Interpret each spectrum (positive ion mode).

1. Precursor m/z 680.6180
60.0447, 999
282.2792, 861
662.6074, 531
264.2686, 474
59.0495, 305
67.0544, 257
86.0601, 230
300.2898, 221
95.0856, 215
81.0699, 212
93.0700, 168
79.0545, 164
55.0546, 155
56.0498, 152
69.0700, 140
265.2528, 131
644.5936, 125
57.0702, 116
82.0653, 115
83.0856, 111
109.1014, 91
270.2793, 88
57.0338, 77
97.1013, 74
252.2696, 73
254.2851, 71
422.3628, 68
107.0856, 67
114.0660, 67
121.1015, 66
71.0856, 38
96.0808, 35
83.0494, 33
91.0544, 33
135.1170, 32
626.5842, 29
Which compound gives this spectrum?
Likely the lipid Cer 42:2;O4 (C42H81NO5, [M+H]+). tR 273 s.
Peak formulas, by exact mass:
55.0546: C4H7+
56.0498: C3H6N+
57.0338: C3H5O+
57.0702: C4H9+
59.0495: C3H7O+
60.0447: C2H6NO+
67.0544: C5H7+
69.0700: C5H9+
79.0545: C6H7+
81.0699: C6H9+
82.0653: C5H8N+
83.0856: C6H11+
86.0601: C4H8NO+
93.0700: C7H9+
95.0856: C7H11+
97.1013: C7H13+
107.0856: C8H11+
109.1014: C8H13+
121.1015: C9H13+
254.2851: C17H36N+
264.2686: C18H34N+
265.2528: C18H33O+
270.2793: C17H36NO+
282.2792: C18H36NO+
300.2898: C18H38NO2+
422.3628: C26H48NO3+
662.6074: C42H80NO4+ loss of H2O

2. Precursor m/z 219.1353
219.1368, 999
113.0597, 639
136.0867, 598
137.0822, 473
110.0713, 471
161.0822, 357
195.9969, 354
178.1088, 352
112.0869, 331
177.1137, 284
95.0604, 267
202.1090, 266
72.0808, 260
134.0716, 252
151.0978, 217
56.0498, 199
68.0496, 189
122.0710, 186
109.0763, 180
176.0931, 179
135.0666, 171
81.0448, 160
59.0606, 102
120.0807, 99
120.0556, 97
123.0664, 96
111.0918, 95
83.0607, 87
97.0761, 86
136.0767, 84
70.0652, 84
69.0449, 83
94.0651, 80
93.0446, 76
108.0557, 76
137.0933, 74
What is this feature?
Possibly a dimer of the ion at 110.0713. Neutral losses: NH3 to 202.1090. Low-mass fragments fit 161.0822 C8H9N4+, 151.0978 C7H11N4+, 137.0822 C6H9N4+, 136.0867 C7H10N3+, 135.0666 C6H7N4+, 134.0716 C7H8N3+, 123.0664 C5H7N4+, 122.0710 C6H8N3+, 120.0556 C6H6N3+, 113.0597 C6H9O2+, 112.0869 C5H10N3+, 111.0918 C6H11N2+, 110.0713 C5H8N3+, 108.0557 C5H6N3+, 97.0761 C5H9N2+, 83.0607 C4H7N2+, 72.0808 C4H10N+, 70.0652 C4H8N+, 69.0449 C3H5N2+, 68.0496 C4H6N+, 59.0606 C2H7N2+, 56.0498 C3H6N+. tR 274 s.

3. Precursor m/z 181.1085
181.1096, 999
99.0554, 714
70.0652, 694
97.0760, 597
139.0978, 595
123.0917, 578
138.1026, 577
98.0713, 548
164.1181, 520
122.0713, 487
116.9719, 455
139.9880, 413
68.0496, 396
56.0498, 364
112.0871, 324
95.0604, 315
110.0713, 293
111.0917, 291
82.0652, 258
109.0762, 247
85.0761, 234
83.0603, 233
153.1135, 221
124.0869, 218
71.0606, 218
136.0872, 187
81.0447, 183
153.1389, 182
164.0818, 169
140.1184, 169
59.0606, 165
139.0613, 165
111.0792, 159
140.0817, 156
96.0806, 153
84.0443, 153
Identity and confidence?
Ion C8H13N4O+, likely [M+H]+ of C8H12N4O; structure open. A better scan would help confirm this. tR 275 s.
Peak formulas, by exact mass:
56.0498: C3H6N+ loss of C5H7N3O
59.0606: C2H7N2+ loss of C6H6N2O
68.0496: C4H6N+ loss of C4H7N3O
70.0652: C4H8N+ loss of C4H5N3O
71.0606: C3H7N2+ loss of C5H6N2O
81.0447: C4H5N2+ loss of C4H8N2O
82.0652: C5H8N+ loss of C3H5N3O
83.0603: C4H7N2+ loss of C4H6N2O
84.0443: C4H6NO+ loss of C4H7N3
85.0761: C4H9N2+ loss of C4H4N2O
95.0604: C5H7N2+ loss of C3H6N2O
96.0806: C6H10N+ loss of C2H3N3O
97.0760: C5H9N2+ loss of C3H4N2O
98.0713: C4H8N3+ loss of C4H5NO
99.0554: C4H7N2O+ loss of C4H6N2
109.0762: C6H9N2+ loss of C2H4N2O
110.0713: C5H8N3+ loss of C3H5NO
111.0917: C6H11N2+ loss of C2H2N2O
112.0871: C5H10N3+ loss of C3H3NO
122.0713: C6H8N3+ loss of C2H5NO
123.0917: C7H11N2+ loss of CH2N2O
124.0869: C6H10N3+ loss of C2H3NO
136.0872: C7H10N3+ loss of CH3NO
138.1026: C7H12N3+ loss of HNCO
139.0613: C5H7N4O+ loss of C3H6
139.0978: C6H11N4+ loss of C2H2O
140.0817: C6H10N3O+ loss of C2H3N
153.1135: C7H13N4+ loss of CO
164.0818: C8H10N3O+ loss of NH3
181.1096: precursor

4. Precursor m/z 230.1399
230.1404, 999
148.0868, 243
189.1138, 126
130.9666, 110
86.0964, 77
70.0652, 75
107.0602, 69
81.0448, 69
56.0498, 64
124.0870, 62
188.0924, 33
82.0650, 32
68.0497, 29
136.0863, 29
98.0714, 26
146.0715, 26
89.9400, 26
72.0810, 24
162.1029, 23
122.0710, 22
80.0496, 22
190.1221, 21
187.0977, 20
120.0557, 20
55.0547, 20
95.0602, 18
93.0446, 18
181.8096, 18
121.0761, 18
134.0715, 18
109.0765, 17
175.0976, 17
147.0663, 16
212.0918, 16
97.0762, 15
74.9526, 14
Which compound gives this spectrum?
Best ion formula, uncertain: C12H16N5+. tR 279 s.
Peak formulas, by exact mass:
55.0547: C4H7+ loss of C8H9N5
56.0498: C3H6N+ loss of C9H10N4
68.0497: C4H6N+ loss of C8H10N4
70.0652: C4H8N+ loss of C8H8N4
72.0810: C4H10N+ loss of C8H6N4
80.0496: C5H6N+ loss of C7H10N4
81.0448: C4H5N2+ loss of C8H11N3
82.0650: C5H8N+ loss of C7H8N4
86.0964: C5H12N+ loss of C7H4N4
93.0446: C5H5N2+ loss of C7H11N3
95.0602: C5H7N2+ loss of C7H9N3
97.0762: C5H9N2+ loss of C7H7N3
98.0714: C4H8N3+ loss of C8H8N2
107.0602: C6H7N2+ loss of C6H9N3
109.0765: C6H9N2+ loss of C6H7N3
120.0557: C6H6N3+ loss of C6H10N2
121.0761: C7H9N2+ loss of C5H7N3
122.0710: C6H8N3+ loss of C6H8N2
124.0870: C6H10N3+ loss of C6H6N2
134.0715: C7H8N3+ loss of C5H8N2
136.0863: C7H10N3+ loss of C5H6N2
146.0715: C8H8N3+ loss of C4H8N2
147.0663: C7H7N4+ loss of C5H9N
148.0868: C8H10N3+ loss of C4H6N2
162.1029: C9H12N3+ loss of C3H4N2
175.0976: C9H11N4+ loss of C3H5N
187.0977: C10H11N4+ loss of C2H5N
188.0924: C9H10N5+ loss of C3H6
189.1138: C10H13N4+ loss of C2H3N
230.1404: precursor

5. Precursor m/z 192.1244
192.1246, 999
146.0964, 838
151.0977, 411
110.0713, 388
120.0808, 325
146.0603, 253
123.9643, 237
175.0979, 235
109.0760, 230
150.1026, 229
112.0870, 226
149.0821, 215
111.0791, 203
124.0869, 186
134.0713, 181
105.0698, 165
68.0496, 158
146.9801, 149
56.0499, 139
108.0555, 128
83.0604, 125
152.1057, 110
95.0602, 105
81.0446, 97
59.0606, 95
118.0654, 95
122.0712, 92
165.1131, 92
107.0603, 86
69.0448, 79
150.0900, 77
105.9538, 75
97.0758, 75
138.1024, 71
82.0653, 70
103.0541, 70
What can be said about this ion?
Best ion formula, uncertain: C9H14N5+. tR 279 s.
Peak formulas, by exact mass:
56.0499: C3H6N+ loss of C6H8N4
59.0606: C2H7N2+ loss of C7H7N3
68.0496: C4H6N+ loss of C5H8N4
69.0448: C3H5N2+ loss of C6H9N3
81.0446: C4H5N2+ loss of C5H9N3
82.0653: C5H8N+ loss of C4H6N4
83.0604: C4H7N2+ loss of C5H7N3
95.0602: C5H7N2+ loss of C4H7N3
97.0758: C5H9N2+ loss of C4H5N3
107.0603: C6H7N2+ loss of C3H7N3
108.0555: C5H6N3+ loss of C4H8N2
109.0760: C6H9N2+ loss of C3H5N3
110.0713: C5H8N3+ loss of C4H6N2
112.0870: C5H10N3+ loss of C4H4N2
122.0712: C6H8N3+ loss of C3H6N2
124.0869: C6H10N3+ loss of C3H4N2
134.0713: C7H8N3+ loss of C2H6N2
138.1024: C7H12N3+ loss of C2H2N2
149.0821: C7H9N4+ loss of C2H5N
150.1026: C8H12N3+ loss of CH2N2
151.0977: C7H11N4+ loss of C2H3N
152.1057: C7H12N4+•
165.1131: C8H13N4+ loss of HCN
175.0979: C9H11N4+ loss of NH3
192.1246: precursor

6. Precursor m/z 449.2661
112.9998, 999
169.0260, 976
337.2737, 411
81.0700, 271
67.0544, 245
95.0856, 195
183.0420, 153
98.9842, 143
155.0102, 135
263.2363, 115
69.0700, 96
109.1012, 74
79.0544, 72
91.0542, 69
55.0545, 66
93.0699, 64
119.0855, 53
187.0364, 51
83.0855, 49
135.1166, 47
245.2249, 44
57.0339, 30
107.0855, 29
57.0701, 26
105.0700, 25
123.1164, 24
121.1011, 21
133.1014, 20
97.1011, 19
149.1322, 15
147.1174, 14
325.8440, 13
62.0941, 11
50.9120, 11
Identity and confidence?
[M+H]+ of C22H41O7P; a weak lead is CCCCCC=CCC=CCCCCCCCC(=O)OCC(O)COP(=O)(O)OC or something close to it. tR 280 s.
Candidates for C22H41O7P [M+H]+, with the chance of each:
CCCCCC=CCC=CCCCCCCCC(=O)OCC(O)COP(=O)(O)OC 0.53
CCCCCC=CCC=CCCCCCCCC(=O)OC(CO)COP(=O)(O)OC (in silico) 0.04
other 0.43
Peak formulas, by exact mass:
55.0545: C4H7+
67.0544: C5H7+
69.0700: C5H9+
79.0544: C6H7+
81.0700: C6H9+
83.0855: C6H11+
91.0542: C7H7+
93.0699: C7H9+
95.0856: C7H11+
98.9842: H4O4P+
109.1012: C8H13+
112.9998: CH6O4P+
119.0855: C9H11+
135.1166: C10H15+
155.0102: C3H8O5P+
169.0260: C4H10O5P+
183.0420: C5H12O5P+
187.0364: C4H12O6P+
263.2363: C18H31O+ loss of C4H11O6P
337.2737: C21H37O3+ loss of CH5O4P

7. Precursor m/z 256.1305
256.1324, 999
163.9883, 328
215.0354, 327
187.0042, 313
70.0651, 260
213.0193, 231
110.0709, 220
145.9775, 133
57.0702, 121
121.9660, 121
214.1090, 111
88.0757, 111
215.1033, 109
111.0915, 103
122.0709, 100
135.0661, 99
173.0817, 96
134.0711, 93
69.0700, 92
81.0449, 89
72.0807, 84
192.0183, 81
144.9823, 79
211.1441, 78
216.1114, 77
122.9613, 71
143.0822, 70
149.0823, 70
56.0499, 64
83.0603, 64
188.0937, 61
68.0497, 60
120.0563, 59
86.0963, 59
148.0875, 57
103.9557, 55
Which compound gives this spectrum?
Low-mass fragments fit 149.0823 C7H9N4+, 135.0661 C6H7N4+, 134.0711 C7H8N3+, 122.0709 C6H8N3+, 111.0915 C6H11N2+, 110.0709 C5H8N3+, 88.0757 C4H10NO+, 86.0963 C5H12N+, 83.0603 C4H7N2+, 81.0449 C4H5N2+, 72.0807 C4H10N+, 70.0651 C4H8N+, 69.0700 C5H9+, 68.0497 C4H6N+, 57.0702 C4H9+, 56.0499 C3H6N+. tR 280 s.

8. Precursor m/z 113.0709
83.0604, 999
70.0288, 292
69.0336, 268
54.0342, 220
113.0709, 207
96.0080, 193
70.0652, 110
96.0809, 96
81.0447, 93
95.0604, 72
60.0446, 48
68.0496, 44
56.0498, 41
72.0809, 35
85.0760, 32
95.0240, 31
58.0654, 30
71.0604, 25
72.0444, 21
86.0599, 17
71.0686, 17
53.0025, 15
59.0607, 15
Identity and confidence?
Ion C5H9N2O+, likely [M+H]+ of C5H8N2O; structure open. tR 280 s.
Candidates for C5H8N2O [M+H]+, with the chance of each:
2H-pyrimidin-1-ylmethanol, OCN1C=CC=NC1 0.13
other 0.87
Peak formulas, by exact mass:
54.0342: C3H4N+ loss of C2H5NO
56.0498: C3H6N+ loss of C2H3NO
60.0446: C2H6NO+ loss of C3H3N
68.0496: C4H6N+ loss of CH3NO
69.0336: C4H5O+ loss of CH4N2
70.0288: C3H4NO+ loss of C2H5N
70.0652: C4H8N+ loss of HNCO
81.0447: C4H5N2+ loss of CH4O
83.0604: C4H7N2+ loss of CH2O
95.0604: C5H7N2+ loss of H2O
113.0709: precursor

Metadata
Organism or sample type: Mus musculus
Acquired on: Q Exactive
Distance from anus: 10 cm
Method: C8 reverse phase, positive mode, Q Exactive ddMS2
Treatment: uninfected control
Time: 12 days post infection
Health: healthy
Material: small intestine tissue
Setting: ileum
Project: Mice GIMap Small-Intestine Positive
MassIVE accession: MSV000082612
